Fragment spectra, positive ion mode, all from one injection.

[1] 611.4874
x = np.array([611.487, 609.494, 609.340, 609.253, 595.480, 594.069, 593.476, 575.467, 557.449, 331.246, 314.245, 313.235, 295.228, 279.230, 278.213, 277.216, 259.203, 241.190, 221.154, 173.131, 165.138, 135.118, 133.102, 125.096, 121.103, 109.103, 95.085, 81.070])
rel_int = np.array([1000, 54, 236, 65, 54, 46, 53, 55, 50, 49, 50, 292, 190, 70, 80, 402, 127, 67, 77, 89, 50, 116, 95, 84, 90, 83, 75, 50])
ion = ["precursor", "", "", "", "", "", "C36H65O6+", "C36H63O5+", "", "C18H35O5+", "", "C18H33O4+", "C18H31O3+", "C18H31O2+", "", "C18H29O2+", "", "", "C14H21O2+", "C13H17+", "", "", "C10H13+", "C8H13O+", "", "", "C7H11+", "C6H9+"]
Interpretation: Tentative composition C36H67O7+. Observed at 9.6 min.
Ranked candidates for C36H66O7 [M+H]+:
  CCCCCCCCCCCCC(O)C1CCC(C(O)CCC(O)CCCCCCCCC(O)CC2=CC(C)OC2=O)O1 (0.14)
  CCCCCCCCCCCCC(O)C1CCC(C(O)CCCCC(O)CCCCCCC2CC(CC(C)=O)C(=O)O2)O1 (0.08)
  CCCCCCCCCCCCCC(O)C1CCC(C(O)CCCCC(O)CCCCCC2CC(CC(C)=O)C(=O)O2)O1 (0.08)
  none of these (0.70)

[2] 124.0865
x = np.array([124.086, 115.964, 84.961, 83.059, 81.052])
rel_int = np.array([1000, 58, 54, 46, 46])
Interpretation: Tentative composition C6H10N3+. This scan alone may not settle the call. Observed at 9.5 min.

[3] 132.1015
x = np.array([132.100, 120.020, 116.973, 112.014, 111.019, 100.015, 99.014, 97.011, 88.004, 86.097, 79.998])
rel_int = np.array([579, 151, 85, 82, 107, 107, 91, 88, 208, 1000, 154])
ion = ["precursor", "", "", "", "", "", "", "", "", "C5H12N+", ""]
Interpretation: C6H14NO2+; most likely C6H13NO2 as [M+H]+. No structure assigned. This scan alone may not settle the call. Observed at 9.5 min.
Ranked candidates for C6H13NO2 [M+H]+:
  Leucine, CC(C)CC(N)C(=O)O (0.47)
  Isoleucine, CCC(C)C(N)C(=O)O (0.06)
  none of these (0.47)

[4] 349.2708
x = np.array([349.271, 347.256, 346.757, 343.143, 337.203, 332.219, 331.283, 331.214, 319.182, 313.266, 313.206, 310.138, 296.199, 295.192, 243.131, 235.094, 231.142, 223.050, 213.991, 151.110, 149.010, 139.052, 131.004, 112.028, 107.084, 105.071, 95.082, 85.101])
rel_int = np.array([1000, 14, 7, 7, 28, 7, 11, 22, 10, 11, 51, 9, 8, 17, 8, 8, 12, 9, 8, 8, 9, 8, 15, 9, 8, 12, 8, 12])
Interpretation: Small ions: 105.071 C8H9+, 85.101 C6H13+. No formula scored well. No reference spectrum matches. Observed at 9.6 min.

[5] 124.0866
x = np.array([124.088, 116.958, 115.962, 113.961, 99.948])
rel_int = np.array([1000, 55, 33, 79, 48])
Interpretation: C6H10N3+; most likely C6H9N3 as [M+H]+. No structure assigned. Observed at 9.5 min.

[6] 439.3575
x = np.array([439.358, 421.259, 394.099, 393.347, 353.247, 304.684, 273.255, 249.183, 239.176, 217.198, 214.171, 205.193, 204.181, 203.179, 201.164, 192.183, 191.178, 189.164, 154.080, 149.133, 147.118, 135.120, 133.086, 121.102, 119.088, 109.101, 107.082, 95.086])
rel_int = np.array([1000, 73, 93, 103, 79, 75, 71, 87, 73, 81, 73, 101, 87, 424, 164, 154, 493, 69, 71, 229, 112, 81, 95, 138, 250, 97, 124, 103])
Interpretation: Composition C30H47O2+; not identified further. This scan alone may not settle the call. Observed at 9.4 min.

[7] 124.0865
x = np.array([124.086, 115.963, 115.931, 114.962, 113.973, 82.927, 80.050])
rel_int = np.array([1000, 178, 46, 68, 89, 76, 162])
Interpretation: Tentative composition C6H10N3+. Observed at 9.4 min.

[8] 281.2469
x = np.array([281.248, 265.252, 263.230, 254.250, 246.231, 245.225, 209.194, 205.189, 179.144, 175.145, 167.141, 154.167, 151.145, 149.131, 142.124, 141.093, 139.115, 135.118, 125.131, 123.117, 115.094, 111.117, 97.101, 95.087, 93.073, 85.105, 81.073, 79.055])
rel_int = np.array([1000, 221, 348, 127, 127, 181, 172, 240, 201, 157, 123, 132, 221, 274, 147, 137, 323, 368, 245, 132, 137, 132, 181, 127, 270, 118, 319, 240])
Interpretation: Composition C18H33O2+; not identified further. Some main peaks are unassigned, so the spectrum may be mixed. Observed at 9.6 min.

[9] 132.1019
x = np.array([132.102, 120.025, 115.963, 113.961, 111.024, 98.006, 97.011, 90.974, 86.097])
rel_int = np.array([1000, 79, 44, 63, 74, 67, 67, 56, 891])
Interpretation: Composition C6H14NO2+; not identified further. This scan alone may not settle the call. Observed at 9.6 min.

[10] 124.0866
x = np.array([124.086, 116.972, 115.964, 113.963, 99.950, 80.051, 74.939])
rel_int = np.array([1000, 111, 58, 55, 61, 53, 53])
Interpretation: Tentative composition C6H10N3+. This scan alone may not settle the call. Observed at 9.5 min.

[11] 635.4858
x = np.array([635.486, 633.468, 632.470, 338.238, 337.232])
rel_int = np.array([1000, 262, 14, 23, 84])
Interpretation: Tentative composition C36H68NaO7+. This scan alone may not settle the call. Observed at 9.5 min.

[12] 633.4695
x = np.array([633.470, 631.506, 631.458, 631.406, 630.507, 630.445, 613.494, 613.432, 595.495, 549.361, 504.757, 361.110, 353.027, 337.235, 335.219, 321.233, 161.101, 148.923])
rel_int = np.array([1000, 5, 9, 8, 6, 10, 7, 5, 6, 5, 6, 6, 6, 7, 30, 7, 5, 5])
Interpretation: Tentative composition C36H66NaO7+. This scan alone may not settle the call. Observed at 9.6 min.

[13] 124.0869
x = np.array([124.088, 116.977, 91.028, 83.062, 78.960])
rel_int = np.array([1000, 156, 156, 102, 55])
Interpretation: Tentative composition C6H10N3+. Observed at 9.6 min.

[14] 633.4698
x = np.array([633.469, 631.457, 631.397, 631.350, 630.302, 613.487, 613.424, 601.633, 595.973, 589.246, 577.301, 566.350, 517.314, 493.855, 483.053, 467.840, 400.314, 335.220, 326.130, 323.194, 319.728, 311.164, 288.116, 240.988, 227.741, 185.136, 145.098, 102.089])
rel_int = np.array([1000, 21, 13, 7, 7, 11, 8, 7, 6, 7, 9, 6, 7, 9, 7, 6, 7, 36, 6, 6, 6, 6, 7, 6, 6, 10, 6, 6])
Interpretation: Tentative composition C36H66NaO7+. This scan alone may not settle the call. Observed at 9.6 min.

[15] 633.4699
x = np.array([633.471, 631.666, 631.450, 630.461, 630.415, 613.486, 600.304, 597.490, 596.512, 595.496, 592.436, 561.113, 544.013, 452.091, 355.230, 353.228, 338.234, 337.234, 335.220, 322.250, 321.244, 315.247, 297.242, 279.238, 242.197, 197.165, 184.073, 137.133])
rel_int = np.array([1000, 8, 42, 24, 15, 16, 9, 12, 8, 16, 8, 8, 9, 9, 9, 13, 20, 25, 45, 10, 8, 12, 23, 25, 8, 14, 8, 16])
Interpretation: Tentative composition C36H66NaO7+. This scan alone may not settle the call. Observed at 9.5 min.

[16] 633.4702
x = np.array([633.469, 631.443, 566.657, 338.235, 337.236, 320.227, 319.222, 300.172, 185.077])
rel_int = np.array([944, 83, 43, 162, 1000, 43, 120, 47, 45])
ion = ["precursor", "", "", "", "", "", "C18H32NaO3+", "", ""]
Interpretation: Tentative composition C36H66NaO7+. Observed at 9.4 min.
Ranked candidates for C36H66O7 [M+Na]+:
  CCCCCC=CCC(O)C(O)CCCCCCCC(=O)OC(CCCCCCCC(=O)O)C(O)CC=CCCCCC (in silico) (0.06)
  CCCCCC=CCC(O)C(O)CCCCCCCC(=O)OC(CC=CCCCCC)C(O)CCCCCCCC(=O)O (in silico) (0.03)
  CCCCCCC(O)CC=CCCCCCCC(O)C(=O)OC(CCCCCCC=CCC(O)CCCCCC)C(=O)O (in silico) (0.03)
  none of these (0.88)

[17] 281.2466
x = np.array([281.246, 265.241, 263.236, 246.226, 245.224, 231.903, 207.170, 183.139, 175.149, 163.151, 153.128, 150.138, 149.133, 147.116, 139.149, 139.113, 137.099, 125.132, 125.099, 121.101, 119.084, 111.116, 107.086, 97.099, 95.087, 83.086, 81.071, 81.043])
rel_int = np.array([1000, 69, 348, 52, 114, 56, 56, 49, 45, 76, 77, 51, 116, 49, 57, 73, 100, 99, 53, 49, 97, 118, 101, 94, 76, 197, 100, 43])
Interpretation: Composition C18H33O2+; not identified further. Observed at 9.6 min.

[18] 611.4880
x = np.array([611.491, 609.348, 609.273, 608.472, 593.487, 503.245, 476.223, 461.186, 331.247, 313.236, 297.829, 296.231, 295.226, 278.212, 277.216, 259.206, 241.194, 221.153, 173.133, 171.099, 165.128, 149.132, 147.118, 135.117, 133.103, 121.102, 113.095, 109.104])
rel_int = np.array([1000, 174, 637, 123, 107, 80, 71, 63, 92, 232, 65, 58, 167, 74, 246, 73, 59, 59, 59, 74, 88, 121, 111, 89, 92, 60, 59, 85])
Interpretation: Tentative composition C36H67O7+. This scan alone may not settle the call. Observed at 9.6 min.

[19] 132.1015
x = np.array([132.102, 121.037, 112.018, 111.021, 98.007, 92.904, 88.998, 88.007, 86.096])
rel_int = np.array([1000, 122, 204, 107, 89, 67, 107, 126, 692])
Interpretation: Composition C6H14NO2+; not identified further. This scan alone may not settle the call. Observed at 9.4 min.

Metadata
Organism or sample type: Mus musculus
Acquired on: maXis
Preparation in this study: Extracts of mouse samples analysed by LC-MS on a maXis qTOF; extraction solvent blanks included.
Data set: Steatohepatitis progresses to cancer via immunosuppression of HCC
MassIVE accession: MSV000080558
